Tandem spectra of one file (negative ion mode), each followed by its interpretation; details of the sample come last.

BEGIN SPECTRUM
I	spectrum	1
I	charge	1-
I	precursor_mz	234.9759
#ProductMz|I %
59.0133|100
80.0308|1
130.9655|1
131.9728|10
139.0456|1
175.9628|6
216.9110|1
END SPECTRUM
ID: Fragments with one fitting formula: 59.0133 C2H3O2-. Formula candidates: C6H4ClN2O6- (score 0.26, explains 84%). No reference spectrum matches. RT 31.3 min.

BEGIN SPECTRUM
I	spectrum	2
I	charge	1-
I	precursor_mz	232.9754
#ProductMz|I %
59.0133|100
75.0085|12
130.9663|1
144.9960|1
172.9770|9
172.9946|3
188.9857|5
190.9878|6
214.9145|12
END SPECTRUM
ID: Fragments with one fitting formula: 75.0085 C2H3O3-, 59.0133 C2H3O2-. No confident formula. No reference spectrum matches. RT 31.4 min.

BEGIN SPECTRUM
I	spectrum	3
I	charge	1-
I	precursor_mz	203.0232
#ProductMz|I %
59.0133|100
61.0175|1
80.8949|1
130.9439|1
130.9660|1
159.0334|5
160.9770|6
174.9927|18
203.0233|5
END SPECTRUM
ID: Mass differences fit C2H4 to 174.9927. Fragments with one fitting formula: 59.0133 C2H3O2-. Formula candidates: C7H8ClN2O3- (score 0.33, explains 62%). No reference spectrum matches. RT 31.3 min.

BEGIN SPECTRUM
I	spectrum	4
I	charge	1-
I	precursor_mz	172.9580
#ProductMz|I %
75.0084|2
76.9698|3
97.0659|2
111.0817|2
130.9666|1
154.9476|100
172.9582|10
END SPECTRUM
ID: Likely inorganic or metal-containing ion. RT 31.2 min.

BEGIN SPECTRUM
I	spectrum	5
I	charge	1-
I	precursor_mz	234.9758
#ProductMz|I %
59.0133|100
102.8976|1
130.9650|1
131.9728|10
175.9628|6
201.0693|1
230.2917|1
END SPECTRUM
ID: Fragments with one fitting formula: 59.0133 C2H3O2-. Formula candidates: C6H4ClN2O6- (score 0.28, explains 84%). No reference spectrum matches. RT 31.4 min.

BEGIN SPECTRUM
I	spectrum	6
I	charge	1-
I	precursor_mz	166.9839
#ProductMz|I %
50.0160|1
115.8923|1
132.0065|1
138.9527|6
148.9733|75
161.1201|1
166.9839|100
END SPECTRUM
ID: Likely inorganic or metal-containing ion. RT 31.4 min.

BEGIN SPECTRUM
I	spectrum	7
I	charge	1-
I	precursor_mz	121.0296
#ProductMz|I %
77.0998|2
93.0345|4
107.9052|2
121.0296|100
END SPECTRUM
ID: C7H5O2-; most likely C7H6O2 as [M-H]-. No structure assigned. RT 31.3 min.

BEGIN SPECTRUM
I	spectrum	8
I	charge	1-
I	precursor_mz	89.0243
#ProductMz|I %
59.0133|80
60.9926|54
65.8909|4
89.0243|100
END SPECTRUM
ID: Best ion formula, uncertain: C3H5O3-. RT 31.5 min.
Assigned peaks: m/z 59.0133 C2H3O2-; m/z 60.9926 CHO3-; m/z 89.0243 C3H5O3- (precursor)
Structure candidates for C3H6O3 [M-H]-, most likely first: 4% oxetane-2,2-diol, OC1(O)CCO1; 4% Methoxyacetic acid, COCC(=O)O; 3% 2-methyloxirane-2,3-diol, CC1(O)OC1O; 89% other

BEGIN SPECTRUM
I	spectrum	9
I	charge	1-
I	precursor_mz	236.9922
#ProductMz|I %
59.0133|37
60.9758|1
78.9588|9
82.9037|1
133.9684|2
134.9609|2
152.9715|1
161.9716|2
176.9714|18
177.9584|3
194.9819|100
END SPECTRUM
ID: Likely inorganic or metal-containing ion. RT 31.2 min.

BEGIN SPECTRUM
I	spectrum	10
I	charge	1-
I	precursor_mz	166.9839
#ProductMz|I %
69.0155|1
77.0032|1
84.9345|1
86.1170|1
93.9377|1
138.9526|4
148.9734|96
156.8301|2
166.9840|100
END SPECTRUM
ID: Reads as iron adduct ion (FeC3H11O2S-). RT 31.5 min.

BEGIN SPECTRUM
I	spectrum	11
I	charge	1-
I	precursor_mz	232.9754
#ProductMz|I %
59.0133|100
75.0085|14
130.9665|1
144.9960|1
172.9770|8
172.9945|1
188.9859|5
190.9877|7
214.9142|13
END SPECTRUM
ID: Fragments with one fitting formula: 75.0085 C2H3O3-, 59.0133 C2H3O2-. No confident formula. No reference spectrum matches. RT 31.2 min.

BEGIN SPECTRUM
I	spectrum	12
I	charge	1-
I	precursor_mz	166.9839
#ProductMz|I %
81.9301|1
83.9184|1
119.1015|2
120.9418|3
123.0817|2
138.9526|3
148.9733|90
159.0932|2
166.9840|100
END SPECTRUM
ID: Reads as iron adduct ion (FeC3H11O2S-). RT 31.2 min.

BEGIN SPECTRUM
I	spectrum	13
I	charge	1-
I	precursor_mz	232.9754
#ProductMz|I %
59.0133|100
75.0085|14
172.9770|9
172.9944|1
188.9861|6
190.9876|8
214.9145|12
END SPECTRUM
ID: Fragments with one fitting formula: 75.0085 C2H3O3-, 59.0133 C2H3O2-. No confident formula. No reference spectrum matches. RT 31.3 min.

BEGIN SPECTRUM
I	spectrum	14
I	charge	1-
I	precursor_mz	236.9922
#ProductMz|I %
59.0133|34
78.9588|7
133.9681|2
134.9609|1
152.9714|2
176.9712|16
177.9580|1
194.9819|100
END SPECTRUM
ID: Likely inorganic or metal-containing ion. RT 31.3 min.

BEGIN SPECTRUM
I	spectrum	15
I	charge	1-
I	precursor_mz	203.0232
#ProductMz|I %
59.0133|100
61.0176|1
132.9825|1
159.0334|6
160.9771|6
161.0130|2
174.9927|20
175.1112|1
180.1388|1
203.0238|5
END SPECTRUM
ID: Mass differences fit C2H4 to 174.9927. Fragments with one fitting formula: 59.0133 C2H3O2-. Formula candidates: C4H11O7S- (score 0.27, explains 40%); C6H8N2O4P- (score 0.17, explains 50%). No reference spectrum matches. RT 31.2 min.

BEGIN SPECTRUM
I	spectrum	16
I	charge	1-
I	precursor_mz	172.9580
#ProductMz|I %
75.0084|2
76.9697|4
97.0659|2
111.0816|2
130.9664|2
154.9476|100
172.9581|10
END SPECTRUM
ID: Likely inorganic or metal-containing ion. RT 31.3 min.

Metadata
Organism or sample type: Mus musculus
Acquired on: Thermo Exactive Plus Orbitrap
Time: 9 h
Treatment: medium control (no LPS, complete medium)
Method: HILIC, negative mode
Material: bone marrow-derived macrophages
Genotype: wild type
Sample: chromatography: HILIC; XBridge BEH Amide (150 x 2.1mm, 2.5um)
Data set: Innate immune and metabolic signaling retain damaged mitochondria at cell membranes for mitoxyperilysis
